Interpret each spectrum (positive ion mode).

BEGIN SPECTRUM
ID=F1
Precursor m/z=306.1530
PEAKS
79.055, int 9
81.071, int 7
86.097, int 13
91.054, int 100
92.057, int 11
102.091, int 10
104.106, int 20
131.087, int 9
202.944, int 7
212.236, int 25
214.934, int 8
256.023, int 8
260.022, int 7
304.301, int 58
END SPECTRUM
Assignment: Small ions: 104.106 C5H14NO+, 91.054 C7H7+, 86.097 C5H12N+, 81.071 C6H9+, 79.055 C6H7+. Formula: undetermined. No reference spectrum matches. Retention 178 s.

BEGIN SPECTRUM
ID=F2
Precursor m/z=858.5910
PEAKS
86.097, int 17 (C5H12N+)
125.000, int 15
184.073, int 100
185.077, int 5
END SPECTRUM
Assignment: Ion formula probably C46H85NO11P+. Class: Glycerophospholipids. (p = 0.80). Retention 339 s.

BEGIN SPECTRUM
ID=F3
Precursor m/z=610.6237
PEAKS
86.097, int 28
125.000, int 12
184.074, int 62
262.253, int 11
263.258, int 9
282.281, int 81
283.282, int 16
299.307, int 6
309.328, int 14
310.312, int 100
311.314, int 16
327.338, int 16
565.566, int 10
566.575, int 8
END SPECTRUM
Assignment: Neutral losses: C2H7N to 565.566. Small ions: 86.097 C5H12N+. Candidate ion formulas, none certain: C38H80N3O2+, score 0.35. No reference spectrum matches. Retention 405 s.

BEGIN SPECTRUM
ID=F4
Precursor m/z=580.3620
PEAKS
82.063, int 5
85.029, int 6 (C4H5O2+)
86.097, int 33 (C5H12N+)
125.000, int 32
184.074, int 100
250.253, int 5 (C17H32N+)
251.254, int 6
264.272, int 14
282.278, int 23 (C18H36NO+)
580.361, int 8 (C28H55NO9P+ (precursor))
END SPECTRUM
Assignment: Probably PC 20:1;O, C28H54NO9P, as [M+H]+. This scan alone may not settle the call. (p = 0.73). Retention 407 s.

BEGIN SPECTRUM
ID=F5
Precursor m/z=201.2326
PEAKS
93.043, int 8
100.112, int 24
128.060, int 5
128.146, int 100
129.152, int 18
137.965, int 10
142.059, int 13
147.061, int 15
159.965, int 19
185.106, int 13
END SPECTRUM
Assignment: Ion formula probably C12H29N2+. This spectrum alone may not be enough to confirm it. Some main peaks are unassigned, so the spectrum may be mixed. Retention 494 s.

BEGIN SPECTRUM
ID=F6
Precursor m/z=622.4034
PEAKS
86.096, int 34 (C5H12N+)
98.985, int 5 (H4O4P+)
104.107, int 5 (C5H14NO+)
124.999, int 35
184.074, int 100
185.077, int 11
END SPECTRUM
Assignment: Tentatively the lipid PC 23:1;O (C31H60NO9P, [M+H]+). (p = 0.91). Retention 524 s.

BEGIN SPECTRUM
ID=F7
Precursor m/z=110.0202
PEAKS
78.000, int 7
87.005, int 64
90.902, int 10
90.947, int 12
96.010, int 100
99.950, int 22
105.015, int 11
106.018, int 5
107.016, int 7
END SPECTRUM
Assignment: Likely magnesium adduct ion: MgC2H7O2Na+. This scan alone may not settle the call. (p = 0.80). Retention 594 s.

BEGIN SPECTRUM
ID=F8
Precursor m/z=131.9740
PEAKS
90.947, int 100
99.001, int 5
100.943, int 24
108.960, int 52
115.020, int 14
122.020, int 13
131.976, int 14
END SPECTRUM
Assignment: Reads as inorganic or metal-containing ion. (p = 0.80). Retention 610 s.

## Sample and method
Source: Mus musculus
MS platform: maXis
Health: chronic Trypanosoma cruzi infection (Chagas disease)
Material: heart tissue
Study: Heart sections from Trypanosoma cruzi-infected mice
